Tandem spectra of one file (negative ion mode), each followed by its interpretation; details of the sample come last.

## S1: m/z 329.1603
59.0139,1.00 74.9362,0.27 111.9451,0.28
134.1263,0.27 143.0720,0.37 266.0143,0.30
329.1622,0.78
Ion formula probably C16H25O7-. This scan alone may not settle the call. Retention 18.3 min. CE 30.
Peaks: 59.0139 = C2H3O2-; 143.0720 = C7H11O3-; 329.1622 = precursor

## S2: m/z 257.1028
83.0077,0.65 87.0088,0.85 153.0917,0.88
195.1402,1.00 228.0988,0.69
The ion is C12H17O6-. This scan alone may not settle the call. The spectrum may be mixed. Retention 18.3 min. CE 30.

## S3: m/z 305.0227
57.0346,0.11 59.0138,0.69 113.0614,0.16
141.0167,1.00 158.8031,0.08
Likely salt cluster ion: C8H12O8Na3-. Retention 18.3 min. CE 30.

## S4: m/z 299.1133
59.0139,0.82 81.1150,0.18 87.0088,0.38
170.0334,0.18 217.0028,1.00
Ion formula probably C14H19O7-. This scan alone may not settle the call. The spectrum may be mixed. Retention 18.3 min. CE 30.

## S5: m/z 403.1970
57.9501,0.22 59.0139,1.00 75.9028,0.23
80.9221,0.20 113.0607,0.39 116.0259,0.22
The ion is C19H31O9-. This scan alone may not settle the call. The spectrum may be mixed. Retention 18.3 min. CE 30.
Peaks: 59.0139 = C2H3O2-; 113.0607 = C6H9O2-

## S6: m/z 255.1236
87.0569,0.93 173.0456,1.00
Ion formula probably C13H19O5-. This scan alone may not settle the call. The spectrum may be mixed. Retention 18.3 min. CE 30.
Peaks: 173.0456 = C7H9O5- loss of C6H10

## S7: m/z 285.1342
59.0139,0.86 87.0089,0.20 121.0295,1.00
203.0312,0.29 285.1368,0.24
Ion formula probably C14H21O6-. The spectrum may be mixed. Retention 18.3 min. CE 30.
Peaks: 59.0139 = C2H3O2-; 87.0089 = C3H3O3-; 121.0295 = C7H5O2-; 285.1368 = precursor

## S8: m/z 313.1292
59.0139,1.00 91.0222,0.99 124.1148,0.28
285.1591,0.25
Ion formula probably C15H21O7-. Another ion of the same compound would help confirm this. The spectrum may be mixed. Retention 18.3 min. CE 30.

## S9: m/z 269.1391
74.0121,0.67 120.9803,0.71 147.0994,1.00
Ion formula probably C14H21O5-. This scan alone may not settle the call. The spectrum may be mixed. Retention 18.3 min. CE 30.

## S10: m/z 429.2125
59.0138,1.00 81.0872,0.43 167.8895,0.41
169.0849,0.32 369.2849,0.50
Ion formula probably C21H33O9-. Another ion of the same compound would help confirm this. Much of the strong signal is not assigned to this ion. The spectrum may be mixed. Retention 18.3 min. CE 30.

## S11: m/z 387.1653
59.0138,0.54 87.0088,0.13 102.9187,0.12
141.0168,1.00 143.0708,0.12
The ion is C18H27O9-. This scan alone may not settle the call. Much of the strong signal is not assigned to this ion. The spectrum may be mixed. Retention 18.3 min. CE 30.

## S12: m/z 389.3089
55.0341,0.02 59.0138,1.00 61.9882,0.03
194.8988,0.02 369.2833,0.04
Candidate ion formulas, none certain: C22H45O3S-, score 0.56. The first would be C22H46O3S as [M-H]-. Retention 18.4 min. CE 30.

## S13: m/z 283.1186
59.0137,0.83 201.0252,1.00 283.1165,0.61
Ion formula probably C14H19O6-. Another ion of the same compound would help confirm this. The spectrum may be mixed. Retention 18.4 min. CE 30.

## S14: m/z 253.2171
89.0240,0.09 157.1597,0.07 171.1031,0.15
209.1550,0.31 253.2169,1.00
Ion C16H29O2-, likely [M-H]- of C16H30O2; structure open. Retention 18.4 min. CE 30.
Peaks: 157.1597 = C10H21O- loss of C6H8O; 209.1550 = C13H21O2- loss of C3H8; 253.2169 = precursor

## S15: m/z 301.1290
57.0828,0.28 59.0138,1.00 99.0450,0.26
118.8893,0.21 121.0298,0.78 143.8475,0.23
The ion is C14H21O7-. This scan alone may not settle the call. The spectrum may be mixed. Retention 18.4 min. CE 30.
Peaks: 59.0138 = C2H3O2-; 99.0450 = C5H7O2-; 121.0298 = C7H5O2-

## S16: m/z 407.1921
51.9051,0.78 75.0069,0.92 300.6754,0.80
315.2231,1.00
Ion formula probably C18H31O10-. This scan alone may not settle the call. Much of the strong signal is not assigned to this ion. Retention 18.4 min. CE 30.

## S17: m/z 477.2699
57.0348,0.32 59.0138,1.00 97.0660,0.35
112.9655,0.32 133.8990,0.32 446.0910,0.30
Ion formula probably C23H41O10-. Another ion of the same compound would help confirm this. The spectrum may be mixed. Retention 18.4 min. CE 30.
Peaks: 57.0348 = C3H5O-; 59.0138 = C2H3O2-; 97.0660 = C6H9O-

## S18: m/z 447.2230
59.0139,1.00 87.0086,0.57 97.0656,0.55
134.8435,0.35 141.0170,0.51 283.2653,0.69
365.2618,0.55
Ion formula probably C21H35O10-. This scan alone may not settle the call. The spectrum may be mixed. Retention 18.4 min. CE 30.
Peaks: 59.0139 = C2H3O2-; 87.0086 = C3H3O3-; 97.0656 = C6H9O-

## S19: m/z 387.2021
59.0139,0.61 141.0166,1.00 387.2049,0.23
Ion formula probably C19H31O8-. This scan alone may not settle the call. Much of the strong signal is not assigned to this ion. The spectrum may be mixed. Retention 18.4 min. CE 30.

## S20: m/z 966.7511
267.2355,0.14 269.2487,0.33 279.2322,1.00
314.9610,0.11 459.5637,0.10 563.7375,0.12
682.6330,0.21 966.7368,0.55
Ion C56H105NO9P-, likely [M-H]- of C56H106NO9P; structure open. Likely class: Glycerophospholipids. Retention 18.4 min. CE 30.
Structure candidates for C56H106NO9P [M-H]-, most likely first: CCCCCC=CCC=CCCCCCCCC(=O)OC(COC(=O)CCCCCCCCCCCCCCCC)COP(=O)(O)OCCNC(=O)CCCCCCCCCCCCCCC (0.20); CCCCCC=CCC=CCCCCCCCC(=O)OCC(COP(=O)(O)OCCNC(=O)CCCCCCCCCCCCCCC)OC(=O)CCCCCCCCCCCCCCCC (0.05); not listed (0.75)
Peaks: 269.2487 = C17H33O2-; 279.2322 = C18H31O2-

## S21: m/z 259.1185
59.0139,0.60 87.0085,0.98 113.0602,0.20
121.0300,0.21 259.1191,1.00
Ion C12H19O6-, likely [M-H]- of C12H20O6; structure open. Retention 18.4 min. CE 30.
Peaks: 59.0139 = C2H3O2-; 87.0085 = C3H3O3-; 113.0602 = C6H9O2-; 121.0300 = C7H5O2-; 259.1191 = precursor

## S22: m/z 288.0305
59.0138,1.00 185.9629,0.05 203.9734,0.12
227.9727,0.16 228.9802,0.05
Candidate ion formulas, none certain: C11H12Cl2N3O2-, score 0.57. The first would be C11H13Cl2N3O2 as [M-H]-. If C11H12Cl2N3O2-: main product ions: 227.9727 C8H4Cl2N3O-, 203.9734 C6H4Cl2N3O-, 185.9629 C6H2Cl2N3-, 59.0138 C2H3O2-. The spectrum may be mixed. Retention 18.4 min. CE 30.

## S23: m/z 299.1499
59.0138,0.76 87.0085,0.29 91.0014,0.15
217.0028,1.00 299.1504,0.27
The ion is C15H23O6-. Another ion of the same compound would help confirm this. The spectrum may be mixed. Retention 18.4 min. CE 30.

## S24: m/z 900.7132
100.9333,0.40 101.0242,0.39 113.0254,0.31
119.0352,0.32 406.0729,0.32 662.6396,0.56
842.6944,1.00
Ion formula probably C51H98NO11-. Retention 18.4 min. CE 30.

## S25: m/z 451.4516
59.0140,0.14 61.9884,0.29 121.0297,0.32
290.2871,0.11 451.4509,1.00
The ion is C30H59O2-. The spectrum may be mixed. Retention 18.4 min. CE 30.

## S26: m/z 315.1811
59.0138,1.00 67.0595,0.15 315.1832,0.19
The ion is C16H27O6-. This scan alone may not settle the call. The spectrum may be mixed. Retention 18.4 min. CE 30.
Peaks: 59.0138 = C2H3O2-; 315.1832 = precursor

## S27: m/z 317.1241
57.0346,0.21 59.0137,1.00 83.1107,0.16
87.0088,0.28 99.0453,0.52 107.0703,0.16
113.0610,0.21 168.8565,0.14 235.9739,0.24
The ion is C14H21O8-. This scan alone may not settle the call. The spectrum may be mixed. Retention 18.4 min. CE 30.
Peaks: 57.0346 = C3H5O-; 59.0137 = C2H3O2-; 87.0088 = C3H3O3-; 99.0453 = C5H7O2-; 113.0610 = C6H9O2-

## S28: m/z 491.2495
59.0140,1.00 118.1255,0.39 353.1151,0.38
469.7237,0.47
Ion formula probably C23H39O11-. Another ion of the same compound would help confirm this. Much of the strong signal is not assigned to this ion. Retention 18.4 min. CE 30.

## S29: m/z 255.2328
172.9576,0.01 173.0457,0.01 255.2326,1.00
Ion formula probably C16H31O2-. This scan alone may not settle the call. Retention 18.4 min. CE 30.

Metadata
Species: Caenorhabditis elegans
MS platform: Thermo Orbitrap ID-X Tribrid
Study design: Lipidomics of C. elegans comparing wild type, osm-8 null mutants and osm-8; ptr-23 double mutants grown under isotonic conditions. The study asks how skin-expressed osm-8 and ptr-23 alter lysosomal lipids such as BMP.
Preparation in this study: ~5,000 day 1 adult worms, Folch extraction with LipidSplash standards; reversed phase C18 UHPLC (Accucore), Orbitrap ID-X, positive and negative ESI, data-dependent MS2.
Sample metadata: method: negative mode lipidomics, C18; medium: NGM plates with OP50, 51 mM NaCl; material: whole worms (day 1 adults); genotype: osm-8(dr170) mutant; time: day 1 adult
Project: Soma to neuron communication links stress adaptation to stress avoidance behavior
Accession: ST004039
